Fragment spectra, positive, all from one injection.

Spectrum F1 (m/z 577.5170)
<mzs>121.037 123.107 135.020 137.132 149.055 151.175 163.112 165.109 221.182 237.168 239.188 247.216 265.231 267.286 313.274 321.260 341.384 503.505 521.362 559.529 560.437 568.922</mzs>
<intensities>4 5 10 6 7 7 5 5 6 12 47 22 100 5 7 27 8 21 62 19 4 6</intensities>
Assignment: Ion formula C37H69O4+; adduct and structure open. This scan alone may not settle the call. Much of the strong signal is not assigned to this ion. Retention time: 51.4 min.

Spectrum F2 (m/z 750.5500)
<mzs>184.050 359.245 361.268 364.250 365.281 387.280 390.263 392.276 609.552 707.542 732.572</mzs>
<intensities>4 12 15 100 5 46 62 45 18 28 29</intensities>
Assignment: Losses from the precursor: HNCO to 707.542. Formula candidates: C43H76NO9+ (85% of fragment height). Retention time: 50.0 min.

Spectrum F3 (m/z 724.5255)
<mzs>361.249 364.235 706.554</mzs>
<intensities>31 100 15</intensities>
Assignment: Ion formula probably C39H76NNaO7P+. This ion alone may not settle the call. Retention time: 51.1 min.

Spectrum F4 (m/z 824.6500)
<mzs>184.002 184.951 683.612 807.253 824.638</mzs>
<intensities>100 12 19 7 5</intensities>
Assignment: Ion formula probably C48H91NO7P+. This scan alone may not settle the call. Retention time: 50.3 min.

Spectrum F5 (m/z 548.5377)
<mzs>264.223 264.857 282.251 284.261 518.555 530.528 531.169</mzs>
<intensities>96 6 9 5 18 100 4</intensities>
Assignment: Ion formula C36H70NO2+; adduct and structure open. This scan alone may not settle the call. Much of the strong signal is not assigned to this ion. Retention time: 50.4 min.

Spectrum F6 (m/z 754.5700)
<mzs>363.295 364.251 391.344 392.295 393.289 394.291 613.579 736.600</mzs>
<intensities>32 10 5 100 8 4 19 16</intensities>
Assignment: Ion formula probably C43H81NO7P+. Retention time: 50.8 min.

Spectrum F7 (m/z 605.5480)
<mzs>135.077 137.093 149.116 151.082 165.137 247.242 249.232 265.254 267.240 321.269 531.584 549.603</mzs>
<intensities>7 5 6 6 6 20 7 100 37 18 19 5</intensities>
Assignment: Ion formula probably C39H73O4+. Retention time: 51.2 min.
Peak assignments: m/z 265.254 C18H33O+; m/z 247.242 C18H31+; m/z 149.116 C7H17O3+

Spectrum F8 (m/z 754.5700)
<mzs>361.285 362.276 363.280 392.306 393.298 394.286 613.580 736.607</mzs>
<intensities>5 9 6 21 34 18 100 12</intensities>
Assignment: Formula candidates: C43H81NO7P+ (86% of fragment height). Retention time: 49.7 min.

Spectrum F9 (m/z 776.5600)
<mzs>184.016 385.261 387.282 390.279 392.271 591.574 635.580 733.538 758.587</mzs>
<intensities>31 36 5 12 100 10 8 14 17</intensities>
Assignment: Ion formula probably C45H79NO7P+. This scan alone may not settle the call. Retention time: 51.4 min.
Peak assignments: m/z 635.580 C44H75O2+; m/z 591.574 C39H75O3+; m/z 184.016 C7H7NO3P+

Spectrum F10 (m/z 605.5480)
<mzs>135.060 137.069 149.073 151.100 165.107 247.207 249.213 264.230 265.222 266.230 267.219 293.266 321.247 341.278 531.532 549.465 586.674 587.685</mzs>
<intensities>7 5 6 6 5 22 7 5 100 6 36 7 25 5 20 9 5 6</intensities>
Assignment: Ion formula C39H73O4+; adduct and structure open. This scan alone may not settle the call. Retention time: 50.1 min.

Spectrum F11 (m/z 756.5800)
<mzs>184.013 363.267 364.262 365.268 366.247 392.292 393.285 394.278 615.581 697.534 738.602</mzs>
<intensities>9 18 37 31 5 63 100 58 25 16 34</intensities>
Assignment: Formula candidates: C43H83NO7P+ (86% of fragment height). Retention time: 51.0 min.

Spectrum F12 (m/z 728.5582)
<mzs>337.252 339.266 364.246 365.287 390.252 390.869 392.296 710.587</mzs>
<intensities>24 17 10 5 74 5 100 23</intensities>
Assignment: Ion formula probably C41H79NO7P+. This scan alone may not settle the call. Retention time: 51.1 min.
Peak assignments: m/z 364.246 C21H34NO4+

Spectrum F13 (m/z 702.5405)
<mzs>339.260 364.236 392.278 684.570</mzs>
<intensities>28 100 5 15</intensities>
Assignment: Ion formula probably C39H77NO7P+. This scan alone may not settle the call. Retention time: 51.3 min.

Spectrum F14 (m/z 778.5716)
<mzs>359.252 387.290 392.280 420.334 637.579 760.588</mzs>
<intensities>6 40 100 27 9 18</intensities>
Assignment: Ion formula probably C45H81NO7P+. Likely class: Glycerophospholipids. Retention time: 51.3 min.
Peak assignments: m/z 392.280 C23H38NO4+; m/z 387.290 C25H39O3+

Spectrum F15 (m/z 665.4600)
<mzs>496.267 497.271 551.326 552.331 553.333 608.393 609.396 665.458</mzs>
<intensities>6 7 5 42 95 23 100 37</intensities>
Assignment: Ion formula probably C42H64O4P+. What was isolated is the M+2 isotope of that ion. Retention time: 50.1 min.

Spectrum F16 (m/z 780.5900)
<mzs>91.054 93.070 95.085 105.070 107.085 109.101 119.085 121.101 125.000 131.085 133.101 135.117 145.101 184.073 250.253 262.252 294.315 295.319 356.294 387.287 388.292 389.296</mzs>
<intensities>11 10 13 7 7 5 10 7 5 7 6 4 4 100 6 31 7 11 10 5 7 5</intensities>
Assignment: Ion C45H83NO7P+, likely [M+H]+ of C45H82NO7P; structure open. This scan alone may not settle the call. Retention time: 50.1 min.
Peak assignments: m/z 387.287 C25H39O3+; m/z 356.294 C24H38NO+; m/z 294.315 C20H40N+; m/z 262.252 C18H32N+; m/z 250.253 C17H32N+; m/z 184.073 C5H15NO4P+; m/z 145.101 C11H13+; m/z 135.117 C10H15+; m/z 133.101 C10H13+; m/z 131.085 C10H11+; m/z 125.000 C2H6O4P+; m/z 121.101 C9H13+; m/z 119.085 C9H11+; m/z 109.101 C8H13+; m/z 107.085 C8H11+; m/z 105.070 C8H9+; m/z 95.085 C7H11+; m/z 93.070 C7H9+; m/z 91.054 C7H7+

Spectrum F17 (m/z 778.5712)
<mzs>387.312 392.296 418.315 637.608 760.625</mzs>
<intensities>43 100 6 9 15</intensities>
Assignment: Ion formula probably C45H81NO7P+. Retention time: 50.3 min.

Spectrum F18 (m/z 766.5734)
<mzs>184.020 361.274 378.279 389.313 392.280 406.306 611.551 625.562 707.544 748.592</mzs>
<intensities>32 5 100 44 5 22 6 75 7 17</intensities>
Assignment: Ion formula C44H81NO7P+; adduct and structure open. Retention time: 50.0 min.

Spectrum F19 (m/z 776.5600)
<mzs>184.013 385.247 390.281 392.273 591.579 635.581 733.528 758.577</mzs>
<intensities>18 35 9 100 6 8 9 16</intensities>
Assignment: Ion formula probably C45H79NO7P+. This scan alone may not settle the call. Retention time: 50.1 min.
Peak assignments: m/z 635.581 C44H75O2+; m/z 591.579 C43H75+; m/z 385.247 C21H38O4P+

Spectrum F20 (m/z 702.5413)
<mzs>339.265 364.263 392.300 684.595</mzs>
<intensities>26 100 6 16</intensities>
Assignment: Ion C39H77NO7P+, likely [M+H]+ of C39H76NO7P; structure open. Retention time: 49.9 min.

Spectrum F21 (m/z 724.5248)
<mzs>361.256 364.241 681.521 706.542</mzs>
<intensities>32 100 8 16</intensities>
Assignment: Ion formula probably C41H75NO7P+. This scan alone may not settle the call. Retention time: 49.6 min.
Peak assignments: m/z 681.521 C40H74O6P+

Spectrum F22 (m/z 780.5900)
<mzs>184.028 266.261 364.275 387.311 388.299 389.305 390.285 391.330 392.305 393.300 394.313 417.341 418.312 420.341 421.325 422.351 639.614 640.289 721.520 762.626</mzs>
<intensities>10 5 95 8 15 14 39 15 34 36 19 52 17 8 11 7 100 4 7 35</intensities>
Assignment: Ion formula probably C45H83NO7P+. This scan alone may not settle the call. Retention time: 51.2 min.
Peak assignments: m/z 721.520 C42H74O7P+; m/z 393.300 C24H41O4+; m/z 391.330 C22H48O3P+; m/z 389.305 C25H41O3+

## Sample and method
Species: Homo sapiens
Acquired on: LTQ Orbitrap Velos
Preparation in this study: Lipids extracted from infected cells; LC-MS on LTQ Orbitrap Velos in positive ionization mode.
Sample metadata: material: cells; method: lipidomics, positive ionization, LTQ Orbitrap Velos; treatment: mock infection; time: 60 h post-infection; dose: MOI 5; strain: 2B4
Dataset: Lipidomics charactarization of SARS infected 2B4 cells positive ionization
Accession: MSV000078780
